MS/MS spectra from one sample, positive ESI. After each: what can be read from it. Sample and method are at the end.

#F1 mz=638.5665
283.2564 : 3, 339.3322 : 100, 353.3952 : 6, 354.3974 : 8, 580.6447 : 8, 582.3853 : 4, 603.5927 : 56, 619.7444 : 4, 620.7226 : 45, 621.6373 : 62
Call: Composition C39H76NO5+; not identified further. This scan alone may not settle the call. Much of the strong signal is not assigned to this ion. tR 61.7 min.

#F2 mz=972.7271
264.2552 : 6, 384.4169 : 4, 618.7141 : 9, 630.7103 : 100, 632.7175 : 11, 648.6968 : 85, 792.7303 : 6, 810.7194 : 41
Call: Composition C54H102NO13+; not identified further. This scan alone may not settle the call. tR 61.8 min.

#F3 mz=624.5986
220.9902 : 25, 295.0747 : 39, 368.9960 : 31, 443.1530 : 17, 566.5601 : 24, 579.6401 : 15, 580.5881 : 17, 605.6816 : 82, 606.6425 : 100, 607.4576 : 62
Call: Likely siloxane background ion. This scan alone may not settle the call. tR 61.8 min.

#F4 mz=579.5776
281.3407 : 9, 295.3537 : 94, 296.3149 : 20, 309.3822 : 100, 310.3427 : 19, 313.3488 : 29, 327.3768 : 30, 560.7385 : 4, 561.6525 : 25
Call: Composition C37H75N2O2+; not identified further. This scan alone may not settle the call. Much of the strong signal is not assigned to this ion. tR 61.8 min.

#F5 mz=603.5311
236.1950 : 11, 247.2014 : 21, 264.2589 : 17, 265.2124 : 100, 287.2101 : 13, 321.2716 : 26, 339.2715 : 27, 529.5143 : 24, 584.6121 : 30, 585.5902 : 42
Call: Tentative composition C39H71O4+. tR 61.9 min.

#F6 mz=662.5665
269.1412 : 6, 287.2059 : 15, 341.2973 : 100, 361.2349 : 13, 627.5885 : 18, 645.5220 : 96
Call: Tentative composition C41H76NO5+. Much of the strong signal is not assigned to this ion. tR 61.9 min.

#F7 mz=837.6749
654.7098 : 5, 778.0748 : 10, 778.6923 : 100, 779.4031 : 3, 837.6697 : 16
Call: Composition C47H95N2NaO6P+; not identified further. This scan alone may not settle the call. tR 61.9 min.

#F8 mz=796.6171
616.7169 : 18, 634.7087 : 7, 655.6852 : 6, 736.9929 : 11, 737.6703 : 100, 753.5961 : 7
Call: Tentative composition C44H88NNaO7P+. This scan alone may not settle the call. Much of the strong signal is not assigned to this ion. tR 62.0 min.

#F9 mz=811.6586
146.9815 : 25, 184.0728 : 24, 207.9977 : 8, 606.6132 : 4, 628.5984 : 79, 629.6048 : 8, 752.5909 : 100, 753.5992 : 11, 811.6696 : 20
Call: Probably SM 40:0;O2, C45H93N2O6P, as [M+Na]+. tR 62.2 min.
Fragment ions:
- 146.9815 C2H5NaO4P+
- 207.9977 C3H8NNaO6P+
- 752.5909 C42H84NNaO6P+ loss of C3H9N
- 811.6696 C45H93N2NaO6P+ (precursor)

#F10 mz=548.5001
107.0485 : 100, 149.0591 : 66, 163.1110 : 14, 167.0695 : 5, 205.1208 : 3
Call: [M+NH4]+ of C35H62O3; probably Irganox 1076, CCCCCCCCCCCCCCCCCCOC(=O)CCc1cc(C(C)(C)C)c(O)c(C(C)(C)C)c1 or a near isomer. Likely class: Fatty Acyls. tR 62.3 min.
Possible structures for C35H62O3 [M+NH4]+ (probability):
- Irganox 1076, CCCCCCCCCCCCCCCCCCOC(=O)CCc1cc(C(C)(C)C)c(O)c(C(C)(C)C)c1 0.81
- other 0.19
Fragment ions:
- 107.0485 C7H7O+
- 149.0591 C9H9O2+
- 163.1110 C11H15O+
- 167.0695 C9H11O3+

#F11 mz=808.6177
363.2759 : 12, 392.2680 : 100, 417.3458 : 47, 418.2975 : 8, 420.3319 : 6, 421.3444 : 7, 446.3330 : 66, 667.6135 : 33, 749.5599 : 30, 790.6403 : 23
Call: Composition C47H87NO7P+; not identified further. This scan alone may not settle the call. tR 62.3 min.

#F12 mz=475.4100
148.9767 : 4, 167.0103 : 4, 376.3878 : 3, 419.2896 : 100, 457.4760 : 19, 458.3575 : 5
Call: Tentative composition C31H55O3+. This scan alone may not settle the call. Much of the strong signal is not assigned to this ion. tR 62.4 min.

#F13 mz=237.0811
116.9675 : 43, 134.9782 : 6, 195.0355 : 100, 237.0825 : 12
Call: Probably not a sample metabolite as such: calcium adduct ion, CaC8H21O3S+. tR 62.4 min.

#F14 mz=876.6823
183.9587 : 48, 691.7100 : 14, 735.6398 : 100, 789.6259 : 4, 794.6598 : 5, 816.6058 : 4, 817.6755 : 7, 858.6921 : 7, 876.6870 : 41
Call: Tentative composition C52H95NO7P+. This scan alone may not settle the call. tR 62.5 min.
Fragment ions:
- 691.7100 C50H91+ loss of C2H4NO7P
- 735.6398 C46H88O4P+ loss of C6H7NO3
- 876.6870 C52H95NO7P+ (precursor)

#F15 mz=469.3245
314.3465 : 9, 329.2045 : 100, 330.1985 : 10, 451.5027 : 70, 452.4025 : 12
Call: Tentative composition C28H46NaO4+. This scan alone may not settle the call. tR 62.5 min.

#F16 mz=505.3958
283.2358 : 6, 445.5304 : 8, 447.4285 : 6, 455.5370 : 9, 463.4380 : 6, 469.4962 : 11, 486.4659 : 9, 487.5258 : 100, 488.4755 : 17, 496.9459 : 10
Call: Tentative composition C30H53N2O4+. This scan alone may not settle the call. tR 62.6 min.

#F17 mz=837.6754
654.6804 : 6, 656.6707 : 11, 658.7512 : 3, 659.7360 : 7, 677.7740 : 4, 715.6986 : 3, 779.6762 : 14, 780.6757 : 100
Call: Composition C47H95N2NaO6P+; not identified further. This scan alone may not settle the call. tR 62.7 min.

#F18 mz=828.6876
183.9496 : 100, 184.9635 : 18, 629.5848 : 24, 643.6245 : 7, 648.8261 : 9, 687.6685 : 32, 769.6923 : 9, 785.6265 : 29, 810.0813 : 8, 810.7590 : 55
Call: Tentative composition C48H94NO9+. This scan alone may not settle the call. Much of the strong signal is not assigned to this ion. tR 62.8 min.

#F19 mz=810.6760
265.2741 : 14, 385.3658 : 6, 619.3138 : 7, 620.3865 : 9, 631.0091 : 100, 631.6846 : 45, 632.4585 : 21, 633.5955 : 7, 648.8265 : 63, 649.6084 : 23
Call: Tentative composition C48H92NO8+. Much of the strong signal is not assigned to this ion. tR 62.8 min.

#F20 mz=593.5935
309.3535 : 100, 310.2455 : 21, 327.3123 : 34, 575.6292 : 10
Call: Composition C38H77N2O2+; not identified further. This scan alone may not settle the call. tR 62.8 min.

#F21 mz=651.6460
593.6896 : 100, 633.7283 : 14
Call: Likely inorganic or metal-containing ion. This scan alone may not settle the call. tR 62.8 min.

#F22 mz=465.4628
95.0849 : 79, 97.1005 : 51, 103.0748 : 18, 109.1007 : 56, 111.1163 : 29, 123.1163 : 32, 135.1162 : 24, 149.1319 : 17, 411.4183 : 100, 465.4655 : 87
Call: Tentative composition C31H61O2+. This ion alone may not settle the call. tR 62.9 min.
Fragment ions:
- 95.0849 C7H11+
- 97.1005 C7H13+
- 103.0748 C5H11O2+
- 109.1007 C8H13+
- 111.1163 C8H15+
- 123.1163 C9H15+
- 135.1162 C10H15+
- 149.1319 C11H17+
- 411.4183 C27H55O2+ loss of C4H6
- 465.4655 C31H61O2+ (precursor)

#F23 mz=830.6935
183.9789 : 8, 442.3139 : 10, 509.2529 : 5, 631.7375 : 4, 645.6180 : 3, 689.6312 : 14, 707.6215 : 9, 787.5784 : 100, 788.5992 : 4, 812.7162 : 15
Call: Composition C48H97NO7P+; not identified further. This scan alone may not settle the call. Much of the strong signal is not assigned to this ion. tR 62.9 min.

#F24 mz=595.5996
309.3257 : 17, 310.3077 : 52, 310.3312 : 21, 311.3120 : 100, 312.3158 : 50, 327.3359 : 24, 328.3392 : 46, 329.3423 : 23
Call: Tentative composition C38H77N2O2+. The selected precursor is its M+2 isotope peak. tR 62.9 min.

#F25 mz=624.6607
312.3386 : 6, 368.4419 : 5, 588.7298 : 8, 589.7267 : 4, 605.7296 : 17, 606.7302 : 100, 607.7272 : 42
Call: Tentative composition C41H86NO2+. This scan alone may not settle the call. tR 62.9 min.

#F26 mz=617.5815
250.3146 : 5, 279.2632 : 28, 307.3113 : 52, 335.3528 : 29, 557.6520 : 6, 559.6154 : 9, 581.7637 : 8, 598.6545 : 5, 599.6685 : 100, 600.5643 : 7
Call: Tentative composition C41H77O3+. This scan alone may not settle the call. tR 63.1 min.

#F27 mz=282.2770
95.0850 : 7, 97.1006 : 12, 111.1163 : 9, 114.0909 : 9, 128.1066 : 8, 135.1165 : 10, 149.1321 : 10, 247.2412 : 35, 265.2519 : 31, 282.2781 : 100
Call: Tentatively the lipid FA 18:1 amide (C18H35NO, [M+H]+). tR 63.2 min.
Fragment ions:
- 95.0850 C7H11+ loss of C11H25NO
- 97.1006 C7H13+ loss of C11H23NO
- 111.1163 C8H15+ loss of C10H21NO
- 114.0909 C6H12NO+ loss of C12H24
- 128.1066 C7H14NO+ loss of C11H22
- 135.1165 C10H15+ loss of C8H21NO
- 149.1321 C11H17+ loss of C7H19NO
- 247.2412 C18H31+ loss of H2O + NH3
- 265.2519 C18H33O+ loss of NH3
- 282.2781 C18H36NO+ (precursor)

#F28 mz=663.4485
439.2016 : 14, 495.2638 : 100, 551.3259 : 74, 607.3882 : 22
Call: [M+H]+ of C42H63O4P; probably Tris(2,4-di-tert-butylphenyl)phosphate, CC(C)(C)c1ccc(OP(=O)(Oc2ccc(C(C)(C)C)cc2C(C)(C)C)Oc2ccc(C(C)(C)C)cc2C(C)(C)C)c(C(C)(C)C)c1 or a near isomer. Likely class: Organic phosphoric acids and derivatives. tR 63.2 min.
Possible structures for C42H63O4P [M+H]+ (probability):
- Tris(2,4-di-tert-butylphenyl)phosphate, CC(C)(C)c1ccc(OP(=O)(Oc2ccc(C(C)(C)C)cc2C(C)(C)C)Oc2ccc(C(C)(C)C)cc2C(C)(C)C)c(C(C)(C)C)c1 0.40
- tris(3,5-ditert-butylphenyl) phosphate, CC(C)(C)c1cc(OP(=O)(Oc2cc(C(C)(C)C)cc(C(C)(C)C)c2)Oc2cc(C(C)(C)C)cc(C(C)(C)C)c2)cc(C(C)(C)C)c1 0.04
- other 0.56
Fragment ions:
- 439.2016 C26H32O4P+
- 495.2638 C30H40O4P+ loss of C12H24
- 551.3259 C34H48O4P+ loss of C8H16
- 607.3882 C38H56O4P+ loss of C4H8

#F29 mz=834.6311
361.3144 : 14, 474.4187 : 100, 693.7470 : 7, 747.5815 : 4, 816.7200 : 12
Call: Composition C49H89NO7P+; not identified further. Likely class: Glycerophospholipids. This scan alone may not settle the call. tR 63.3 min.

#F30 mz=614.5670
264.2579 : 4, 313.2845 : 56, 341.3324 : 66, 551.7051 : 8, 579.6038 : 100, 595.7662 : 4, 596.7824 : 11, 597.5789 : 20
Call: Tentative composition C37H76NO5+. This scan alone may not settle the call. Much of the strong signal is not assigned to this ion. tR 63.4 min.

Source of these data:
Organism: Homo sapiens
Instrument: LTQ Orbitrap Velos
Method: lipidomics, positive mode
Material: Calu-3 2B4 cells
Treatment: mock infection
Time: 7 hours
Project: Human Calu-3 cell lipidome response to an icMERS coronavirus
